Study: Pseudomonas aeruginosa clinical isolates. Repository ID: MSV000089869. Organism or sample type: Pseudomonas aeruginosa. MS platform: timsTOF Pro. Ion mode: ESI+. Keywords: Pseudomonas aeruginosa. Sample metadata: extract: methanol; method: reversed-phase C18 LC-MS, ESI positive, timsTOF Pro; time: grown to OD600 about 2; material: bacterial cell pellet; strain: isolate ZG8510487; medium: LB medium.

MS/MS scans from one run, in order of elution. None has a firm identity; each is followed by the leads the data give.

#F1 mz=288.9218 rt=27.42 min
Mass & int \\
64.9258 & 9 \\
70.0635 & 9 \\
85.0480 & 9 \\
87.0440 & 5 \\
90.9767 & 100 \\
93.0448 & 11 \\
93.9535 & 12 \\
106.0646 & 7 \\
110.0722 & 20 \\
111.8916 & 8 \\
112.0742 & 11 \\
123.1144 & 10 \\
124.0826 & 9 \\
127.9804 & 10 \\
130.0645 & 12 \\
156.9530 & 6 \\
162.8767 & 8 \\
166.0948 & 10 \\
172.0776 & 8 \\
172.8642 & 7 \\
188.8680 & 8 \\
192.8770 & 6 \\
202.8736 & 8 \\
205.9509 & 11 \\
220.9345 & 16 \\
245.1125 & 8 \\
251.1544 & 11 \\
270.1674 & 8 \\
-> No formula scored well. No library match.

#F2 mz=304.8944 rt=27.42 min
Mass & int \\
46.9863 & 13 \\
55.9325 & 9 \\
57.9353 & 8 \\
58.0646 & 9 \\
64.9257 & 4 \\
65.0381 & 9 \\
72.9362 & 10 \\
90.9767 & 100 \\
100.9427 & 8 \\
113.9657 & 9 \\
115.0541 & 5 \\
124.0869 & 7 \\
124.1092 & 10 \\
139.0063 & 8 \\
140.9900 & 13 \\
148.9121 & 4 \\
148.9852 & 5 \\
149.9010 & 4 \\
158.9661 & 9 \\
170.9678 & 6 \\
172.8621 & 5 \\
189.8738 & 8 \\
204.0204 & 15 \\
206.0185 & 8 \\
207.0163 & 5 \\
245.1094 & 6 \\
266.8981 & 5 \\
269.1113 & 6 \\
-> Small ions: 65.0381 C5H5+, 58.0646 C3H8N+. No formula scored well. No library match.

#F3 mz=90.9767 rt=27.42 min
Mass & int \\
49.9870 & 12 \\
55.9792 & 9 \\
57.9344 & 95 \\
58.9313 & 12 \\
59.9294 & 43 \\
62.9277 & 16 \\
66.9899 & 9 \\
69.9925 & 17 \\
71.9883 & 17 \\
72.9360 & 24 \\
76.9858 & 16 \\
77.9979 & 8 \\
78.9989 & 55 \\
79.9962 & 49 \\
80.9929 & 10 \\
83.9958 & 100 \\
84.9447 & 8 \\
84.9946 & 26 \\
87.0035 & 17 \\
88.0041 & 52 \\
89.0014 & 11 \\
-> Reads as inorganic or metal-containing ion. This scan alone may not settle the call. Estimated probability 0.78.

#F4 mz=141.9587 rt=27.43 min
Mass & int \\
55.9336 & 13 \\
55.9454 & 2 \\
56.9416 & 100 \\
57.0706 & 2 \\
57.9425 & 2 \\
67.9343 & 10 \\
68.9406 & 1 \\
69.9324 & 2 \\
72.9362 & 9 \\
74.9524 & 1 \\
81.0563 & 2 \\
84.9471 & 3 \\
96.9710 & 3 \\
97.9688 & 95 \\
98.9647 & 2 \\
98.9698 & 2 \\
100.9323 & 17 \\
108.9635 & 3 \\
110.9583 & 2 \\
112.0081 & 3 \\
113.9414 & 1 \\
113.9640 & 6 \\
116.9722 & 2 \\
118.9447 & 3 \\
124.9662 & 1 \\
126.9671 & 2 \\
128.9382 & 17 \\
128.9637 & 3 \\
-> Reads as inorganic or metal-containing ion. Estimated probability 0.80.

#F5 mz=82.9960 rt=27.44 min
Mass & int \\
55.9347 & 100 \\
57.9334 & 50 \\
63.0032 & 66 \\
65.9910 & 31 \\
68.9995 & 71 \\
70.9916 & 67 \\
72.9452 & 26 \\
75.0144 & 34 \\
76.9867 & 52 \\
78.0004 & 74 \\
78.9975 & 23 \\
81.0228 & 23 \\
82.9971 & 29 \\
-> Reads as inorganic or metal-containing ion. This scan alone may not settle the call. Estimated probability 0.78.

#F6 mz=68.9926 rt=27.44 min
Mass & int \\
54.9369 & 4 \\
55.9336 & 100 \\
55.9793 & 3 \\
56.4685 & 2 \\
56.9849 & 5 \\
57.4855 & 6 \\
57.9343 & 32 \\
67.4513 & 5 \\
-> Reads as inorganic or metal-containing ion. Estimated probability 0.80.

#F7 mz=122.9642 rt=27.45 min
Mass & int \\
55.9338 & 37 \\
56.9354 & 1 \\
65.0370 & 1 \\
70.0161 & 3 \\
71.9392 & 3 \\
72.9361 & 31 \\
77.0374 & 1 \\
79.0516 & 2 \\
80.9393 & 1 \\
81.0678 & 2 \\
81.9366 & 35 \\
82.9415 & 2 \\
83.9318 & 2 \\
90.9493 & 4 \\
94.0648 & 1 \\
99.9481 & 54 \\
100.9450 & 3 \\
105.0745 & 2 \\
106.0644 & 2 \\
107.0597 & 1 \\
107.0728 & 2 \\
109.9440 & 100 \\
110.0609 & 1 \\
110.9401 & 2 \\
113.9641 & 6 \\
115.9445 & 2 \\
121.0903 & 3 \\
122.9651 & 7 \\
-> Reads as inorganic or metal-containing ion. Estimated probability 0.80.

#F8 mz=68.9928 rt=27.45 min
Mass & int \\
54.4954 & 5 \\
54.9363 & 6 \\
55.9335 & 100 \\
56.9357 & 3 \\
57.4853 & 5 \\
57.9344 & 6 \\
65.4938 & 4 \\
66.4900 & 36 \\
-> Reads as inorganic or metal-containing ion. Estimated probability 0.80.

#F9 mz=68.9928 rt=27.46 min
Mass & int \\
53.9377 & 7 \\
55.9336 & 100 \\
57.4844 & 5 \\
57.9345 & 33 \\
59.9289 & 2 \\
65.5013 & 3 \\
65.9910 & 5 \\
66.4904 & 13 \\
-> Reads as inorganic or metal-containing ion. Estimated probability 0.80.

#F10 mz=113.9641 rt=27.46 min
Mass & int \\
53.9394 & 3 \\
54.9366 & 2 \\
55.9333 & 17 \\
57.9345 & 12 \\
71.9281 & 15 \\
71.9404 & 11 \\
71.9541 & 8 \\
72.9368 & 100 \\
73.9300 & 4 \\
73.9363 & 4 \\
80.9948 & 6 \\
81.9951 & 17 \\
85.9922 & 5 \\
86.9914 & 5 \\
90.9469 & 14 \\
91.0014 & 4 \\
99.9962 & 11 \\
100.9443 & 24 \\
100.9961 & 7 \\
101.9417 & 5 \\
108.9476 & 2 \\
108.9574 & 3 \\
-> Reads as inorganic or metal-containing ion. Estimated probability 0.80.

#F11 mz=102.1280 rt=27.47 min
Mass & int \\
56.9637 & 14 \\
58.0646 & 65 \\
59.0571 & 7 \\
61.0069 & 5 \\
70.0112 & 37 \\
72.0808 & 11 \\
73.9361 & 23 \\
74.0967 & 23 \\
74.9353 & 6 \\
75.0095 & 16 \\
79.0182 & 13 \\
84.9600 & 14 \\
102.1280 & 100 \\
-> Ion formula C6H16N+; adduct and structure open. This scan alone may not settle the call.

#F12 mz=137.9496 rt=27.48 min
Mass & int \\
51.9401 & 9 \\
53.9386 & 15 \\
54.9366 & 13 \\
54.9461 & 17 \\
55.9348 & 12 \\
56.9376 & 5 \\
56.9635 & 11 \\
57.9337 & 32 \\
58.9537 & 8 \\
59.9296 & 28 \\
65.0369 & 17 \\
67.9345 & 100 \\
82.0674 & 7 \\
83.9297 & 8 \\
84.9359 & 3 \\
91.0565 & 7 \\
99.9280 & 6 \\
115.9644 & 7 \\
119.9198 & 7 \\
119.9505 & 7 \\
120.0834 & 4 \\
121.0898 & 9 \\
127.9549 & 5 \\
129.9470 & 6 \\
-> Reads as inorganic or metal-containing ion. Estimated probability 0.65.

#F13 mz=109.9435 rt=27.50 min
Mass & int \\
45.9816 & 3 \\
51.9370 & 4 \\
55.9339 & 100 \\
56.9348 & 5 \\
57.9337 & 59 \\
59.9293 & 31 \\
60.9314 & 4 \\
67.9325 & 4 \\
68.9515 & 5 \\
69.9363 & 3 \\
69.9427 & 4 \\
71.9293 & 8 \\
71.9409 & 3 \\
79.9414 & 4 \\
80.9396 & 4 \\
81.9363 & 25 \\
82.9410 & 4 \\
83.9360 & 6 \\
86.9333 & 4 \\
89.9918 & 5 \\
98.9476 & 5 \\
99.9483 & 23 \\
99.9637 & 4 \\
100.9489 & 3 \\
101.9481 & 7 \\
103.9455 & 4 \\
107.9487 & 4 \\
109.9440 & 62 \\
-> Reads as inorganic or metal-containing ion. Estimated probability 0.80.

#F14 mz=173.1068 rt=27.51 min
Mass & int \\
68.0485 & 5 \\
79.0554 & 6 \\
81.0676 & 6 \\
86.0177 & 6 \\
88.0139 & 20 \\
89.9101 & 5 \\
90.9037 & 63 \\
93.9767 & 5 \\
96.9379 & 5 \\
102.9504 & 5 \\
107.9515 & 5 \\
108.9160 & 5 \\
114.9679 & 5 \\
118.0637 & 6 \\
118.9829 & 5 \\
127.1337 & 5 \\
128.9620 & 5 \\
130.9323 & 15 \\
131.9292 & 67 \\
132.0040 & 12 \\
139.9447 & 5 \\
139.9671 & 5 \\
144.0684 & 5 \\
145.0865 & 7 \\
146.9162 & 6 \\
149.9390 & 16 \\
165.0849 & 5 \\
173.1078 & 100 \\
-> Best ion formula, uncertain: C11H13N2+. This scan alone may not settle the call. Much of the strong signal is not assigned to this ion.

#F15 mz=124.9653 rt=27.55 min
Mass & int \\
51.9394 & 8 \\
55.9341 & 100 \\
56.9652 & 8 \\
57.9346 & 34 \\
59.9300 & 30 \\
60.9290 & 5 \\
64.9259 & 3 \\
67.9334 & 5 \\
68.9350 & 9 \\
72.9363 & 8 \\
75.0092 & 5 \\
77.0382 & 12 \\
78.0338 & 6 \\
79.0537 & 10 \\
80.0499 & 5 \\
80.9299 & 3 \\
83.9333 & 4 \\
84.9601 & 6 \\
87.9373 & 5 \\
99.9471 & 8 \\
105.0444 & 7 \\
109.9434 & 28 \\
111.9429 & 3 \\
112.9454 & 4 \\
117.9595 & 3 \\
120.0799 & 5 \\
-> Reads as inorganic or metal-containing ion. Estimated probability 0.80.

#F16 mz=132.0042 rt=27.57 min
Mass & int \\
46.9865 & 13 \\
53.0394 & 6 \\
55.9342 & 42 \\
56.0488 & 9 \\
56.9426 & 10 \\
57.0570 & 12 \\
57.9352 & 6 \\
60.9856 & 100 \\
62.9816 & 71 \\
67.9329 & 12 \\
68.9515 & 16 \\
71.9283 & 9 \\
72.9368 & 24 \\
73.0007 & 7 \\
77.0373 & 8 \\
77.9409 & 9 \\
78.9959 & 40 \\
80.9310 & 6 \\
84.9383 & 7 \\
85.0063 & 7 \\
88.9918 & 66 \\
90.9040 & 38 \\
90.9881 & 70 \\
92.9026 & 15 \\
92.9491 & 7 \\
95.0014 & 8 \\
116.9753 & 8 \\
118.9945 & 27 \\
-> No formula scored well. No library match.

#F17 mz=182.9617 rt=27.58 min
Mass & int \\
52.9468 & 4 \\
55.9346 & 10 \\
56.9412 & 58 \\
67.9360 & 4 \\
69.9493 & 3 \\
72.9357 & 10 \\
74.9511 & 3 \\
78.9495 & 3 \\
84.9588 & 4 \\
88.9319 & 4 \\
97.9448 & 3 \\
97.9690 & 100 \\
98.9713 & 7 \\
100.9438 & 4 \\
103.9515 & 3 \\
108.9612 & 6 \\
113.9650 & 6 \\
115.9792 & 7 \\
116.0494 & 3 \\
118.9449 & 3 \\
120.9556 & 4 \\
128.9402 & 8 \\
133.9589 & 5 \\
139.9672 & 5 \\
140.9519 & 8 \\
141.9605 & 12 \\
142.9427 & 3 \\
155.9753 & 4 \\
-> Reads as inorganic or metal-containing ion. Estimated probability 0.80.

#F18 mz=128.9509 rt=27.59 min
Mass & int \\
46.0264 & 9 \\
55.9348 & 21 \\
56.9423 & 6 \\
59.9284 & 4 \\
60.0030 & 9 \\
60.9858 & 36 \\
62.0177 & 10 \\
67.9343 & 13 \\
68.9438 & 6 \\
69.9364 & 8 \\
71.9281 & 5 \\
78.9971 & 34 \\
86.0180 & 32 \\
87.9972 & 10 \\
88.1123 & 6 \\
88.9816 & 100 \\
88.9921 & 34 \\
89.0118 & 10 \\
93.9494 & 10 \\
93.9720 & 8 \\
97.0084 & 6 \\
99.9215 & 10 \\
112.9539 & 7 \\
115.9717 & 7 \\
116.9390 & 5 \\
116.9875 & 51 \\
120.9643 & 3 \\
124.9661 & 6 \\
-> Reads as inorganic or metal-containing ion. Estimated probability 0.80.

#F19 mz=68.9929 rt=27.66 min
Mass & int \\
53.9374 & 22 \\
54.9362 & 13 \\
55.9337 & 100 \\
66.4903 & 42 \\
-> Reads as inorganic or metal-containing ion. Estimated probability 0.80.
